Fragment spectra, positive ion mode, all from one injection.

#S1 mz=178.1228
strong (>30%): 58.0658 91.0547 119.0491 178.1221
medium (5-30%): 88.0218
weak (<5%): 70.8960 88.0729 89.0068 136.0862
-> [M]+ of C11H16NO; best candidate, uncertain: trimethyl(phenacyl)azanium, C[N+](C)(C)CC(=O)c1ccccc1. RT 8.6 min.
Possible structures for C11H16NO [M]+ (probability): trimethyl(phenacyl)azanium, C[N+](C)(C)CC(=O)c1ccccc1 (0.51); something else (0.49)
Peaks: 58.0658 C3H8N+ (loss of C8H8O); 91.0547 C7H7+ (loss of C4H9NO); 119.0491 C8H7O+ (loss of C3H9N); 178.1221 C11H16NO+ (precursor)

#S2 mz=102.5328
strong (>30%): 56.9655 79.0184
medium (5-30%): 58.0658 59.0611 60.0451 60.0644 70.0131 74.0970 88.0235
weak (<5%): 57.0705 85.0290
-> Not annotated. RT 8.7 min.

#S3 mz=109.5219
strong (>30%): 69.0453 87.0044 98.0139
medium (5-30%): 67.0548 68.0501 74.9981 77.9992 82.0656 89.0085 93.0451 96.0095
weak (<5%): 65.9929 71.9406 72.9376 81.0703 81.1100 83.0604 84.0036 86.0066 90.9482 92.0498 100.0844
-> Unassigned. RT 8.7 min.

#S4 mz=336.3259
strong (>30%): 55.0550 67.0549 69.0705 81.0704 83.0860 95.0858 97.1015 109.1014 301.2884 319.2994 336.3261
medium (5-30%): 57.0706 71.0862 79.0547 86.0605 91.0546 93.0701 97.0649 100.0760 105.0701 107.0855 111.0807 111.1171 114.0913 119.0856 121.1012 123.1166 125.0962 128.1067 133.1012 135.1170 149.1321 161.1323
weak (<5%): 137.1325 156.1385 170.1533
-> A weak lead: FA 22:2 amide, C22H41NO, [M+H]+. RT 8.7 min.
Peaks: 55.0550 C4H7+; 57.0706 C4H9+; 67.0549 C5H7+; 69.0705 C5H9+; 71.0862 C5H11+; 79.0547 C6H7+; 81.0704 C6H9+; 83.0860 C6H11+; 86.0605 C4H8NO+; 91.0546 C7H7+; 93.0701 C7H9+; 95.0858 C7H11+; 97.0649 C6H9O+; 97.1015 C7H13+; 100.0760 C5H10NO+; 105.0701 C8H9+; 107.0855 C8H11+; 109.1014 C8H13+; 111.0807 C7H11O+; 111.1171 C8H15+; 114.0913 C6H12NO+; 119.0856 C9H11+; 121.1012 C9H13+; 123.1166 C9H15+; 125.0962 C8H13O+; 128.1067 C7H14NO+; 133.1012 C10H13+; 135.1170 C10H15+; 137.1325 C10H17+ (loss of C12H25NO); 149.1321 C11H17+ (loss of C11H25NO); 156.1385 C9H18NO+ (loss of C13H24); 161.1323 C12H17+ (loss of C10H25NO); 319.2994 C22H39O+ (loss of NH3); 336.3261 C22H42NO+ (precursor)

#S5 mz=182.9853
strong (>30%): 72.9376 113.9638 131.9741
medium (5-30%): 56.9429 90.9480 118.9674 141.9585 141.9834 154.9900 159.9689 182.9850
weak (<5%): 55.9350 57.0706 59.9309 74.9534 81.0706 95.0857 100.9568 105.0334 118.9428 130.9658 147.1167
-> Reads as inorganic or metal-containing ion. RT 8.7 min.

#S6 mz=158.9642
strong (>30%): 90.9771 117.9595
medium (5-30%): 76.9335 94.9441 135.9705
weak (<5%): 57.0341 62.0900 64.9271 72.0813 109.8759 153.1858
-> Reads as inorganic or metal-containing ion. RT 8.7 min.

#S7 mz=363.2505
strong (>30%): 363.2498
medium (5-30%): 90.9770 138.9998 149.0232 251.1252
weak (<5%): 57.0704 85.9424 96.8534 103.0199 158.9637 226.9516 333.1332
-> Tentatively Bis(2-ethylhexyl), CCCCC(CC)COC(=O)C=CC(=O)OCC(CC)CCCC or a related isomer (C20H36O4, [M+Na]+). RT 8.7 min.
Possible structures for C20H36O4 [M+Na]+ (probability): Bis(2-ethylhexyl), CCCCC(CC)COC(=O)C=CC(=O)OCC(CC)CCCC (0.49); 2-Butenedioic acid (2Z)-, dioctyl ester, CCCCCCCCOC(=O)C=CC(=O)OCCCCCCCC (0.20); bis(6-methylheptyl) (Z)-but-2-enedioate, CC(C)CCCCCOC(=O)C=CC(=O)OCCCCCC(C)C (0.09); bis(2,4,4-trimethylpentyl) (E)-but-2-enedioate, CC(COC(=O)C=CC(=O)OCC(C)CC(C)(C)C)CC(C)(C)C (0.05); something else (0.17)
Peaks: 57.0704 C4H9+; 138.9998 C4H4NaO4+; 251.1252 C12H20NaO4+ (loss of C8H16); 363.2498 C20H36NaO4+ (precursor)

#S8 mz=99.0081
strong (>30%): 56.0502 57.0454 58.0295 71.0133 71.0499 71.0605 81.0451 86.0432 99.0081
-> Ion formula probably C4H3O3+. This ion alone may not settle the call. RT 8.8 min.

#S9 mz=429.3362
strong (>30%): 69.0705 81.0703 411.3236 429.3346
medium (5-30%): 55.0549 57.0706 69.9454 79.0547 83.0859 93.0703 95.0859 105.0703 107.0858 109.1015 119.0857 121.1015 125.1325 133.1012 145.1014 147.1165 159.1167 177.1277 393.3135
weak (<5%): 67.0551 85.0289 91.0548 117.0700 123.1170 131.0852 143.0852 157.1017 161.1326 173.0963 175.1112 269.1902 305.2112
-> Low-mass fragments fit 159.1167 C12H15+, 145.1014 C11H13+, 133.1012 C10H13+, 125.1325 C9H17+, 121.1015 C9H13+, 119.0857 C9H11+, 109.1015 C8H13+, 107.0858 C8H11+, 105.0703 C8H9+, 95.0859 C7H11+, 93.0703 C7H9+, 83.0859 C6H11+, 81.0703 C6H9+, 79.0547 C6H7+, 69.0705 C5H9+, 57.0706 C4H9+, 55.0549 C4H7+. RT 8.8 min.

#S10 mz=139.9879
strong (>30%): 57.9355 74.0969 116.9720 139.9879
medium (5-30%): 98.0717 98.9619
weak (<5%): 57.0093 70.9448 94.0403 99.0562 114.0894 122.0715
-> Reads as inorganic or metal-containing ion. A better scan would help confirm this. RT 8.8 min.

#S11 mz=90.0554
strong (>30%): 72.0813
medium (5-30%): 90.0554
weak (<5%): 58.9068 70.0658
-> Ion formula C3H8NO2+; adduct and structure open. A better scan would help confirm this. Some main peaks are unassigned, so the spectrum may be mixed. RT 8.8 min.

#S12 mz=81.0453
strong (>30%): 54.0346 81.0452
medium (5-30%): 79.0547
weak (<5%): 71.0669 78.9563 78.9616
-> Mass differences fit HCN to 54.0346. Low-mass fragments fit 54.0346 C3H4N+. RT 8.9 min.

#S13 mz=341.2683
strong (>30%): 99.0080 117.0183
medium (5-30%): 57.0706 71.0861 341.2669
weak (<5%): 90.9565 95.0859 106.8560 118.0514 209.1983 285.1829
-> Likely Bis(2-ethylhexyl), CCCCC(CC)COC(=O)C=CC(=O)OCC(CC)CCCC (C20H36O4, [M+H]+). Class: Fatty Acyls. RT 8.9 min.
Possible structures for C20H36O4 [M+H]+ (probability): Bis(2-ethylhexyl), CCCCC(CC)COC(=O)C=CC(=O)OCC(CC)CCCC (0.79); something else (0.21)
Peaks: 57.0706 C4H9+; 71.0861 C5H11+; 99.0080 C4H3O3+; 117.0183 C4H5O4+; 341.2669 C20H37O4+ (precursor)

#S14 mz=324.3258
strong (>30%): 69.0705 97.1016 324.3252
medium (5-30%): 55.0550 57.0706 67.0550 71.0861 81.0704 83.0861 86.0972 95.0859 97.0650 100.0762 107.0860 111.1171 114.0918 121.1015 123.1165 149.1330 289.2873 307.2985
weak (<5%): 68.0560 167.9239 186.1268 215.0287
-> Probably FA 21:1 amide, C21H41NO, as [M+H]+. RT 8.9 min.
Peaks: 55.0550 C4H7+; 57.0706 C4H9+; 67.0550 C5H7+; 69.0705 C5H9+; 71.0861 C5H11+; 81.0704 C6H9+; 83.0861 C6H11+; 86.0972 C5H12N+; 95.0859 C7H11+; 97.0650 C6H9O+; 97.1016 C7H13+; 100.0762 C5H10NO+; 107.0860 C8H11+; 111.1171 C8H15+; 114.0918 C6H12NO+; 121.1015 C9H13+; 123.1165 C9H15+; 149.1330 C11H17+ (loss of C10H25NO); 324.3252 C21H42NO+ (precursor)

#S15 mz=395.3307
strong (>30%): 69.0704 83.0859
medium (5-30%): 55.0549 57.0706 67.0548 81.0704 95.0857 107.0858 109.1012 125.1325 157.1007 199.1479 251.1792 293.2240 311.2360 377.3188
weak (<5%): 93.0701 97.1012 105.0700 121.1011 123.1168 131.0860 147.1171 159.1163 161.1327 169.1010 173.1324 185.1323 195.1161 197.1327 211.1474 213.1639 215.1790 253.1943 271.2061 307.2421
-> C28H43O+; most likely C28H42O as [M+H]+. No structure assigned. Class: Steroids and steroid derivatives. RT 8.9 min.
Possible structures (probability): CC(C)C(C)C=CC(C)C1CC=C2C3=C(CCC21C)C1(C)CCC(O)CC1=CC3 as [M+H]+ (0.34); Cerevisterol, CC(C)C(C)C=CC(C)C1CCC2C3=CC(O)C4(O)CC(O)CCC4(C)C3CCC21C as [M+H-2H2O]+ (0.14); something else (0.52)
Peaks: 55.0549 C4H7+; 57.0706 C4H9+; 67.0548 C5H7+; 69.0704 C5H9+; 81.0704 C6H9+; 83.0859 C6H11+; 95.0857 C7H11+; 107.0858 C8H11+; 109.1012 C8H13+; 121.1011 C9H13+; 125.1325 C9H17+; 157.1007 C12H13+; 159.1163 C12H15+; 199.1479 C15H19+ (loss of C13H24O); 251.1792 C19H23+ (loss of C9H20O)

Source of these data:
Instrument: Q Exactive Plus
Preparation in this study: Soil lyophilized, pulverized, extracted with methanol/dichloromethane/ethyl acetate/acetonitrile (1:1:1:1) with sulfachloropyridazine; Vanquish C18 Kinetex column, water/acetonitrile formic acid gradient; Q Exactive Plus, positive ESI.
This injection: extract: methanol/dichloromethane/ethyl acetate/acetonitrile 1:1:1:1; setting: city: Blue Springs; method: C18 reverse phase, positive mode, Q Exactive Plus; material: backyard soil; state: MO
Data set: Universtiy of Oklahoma USA soils 2019
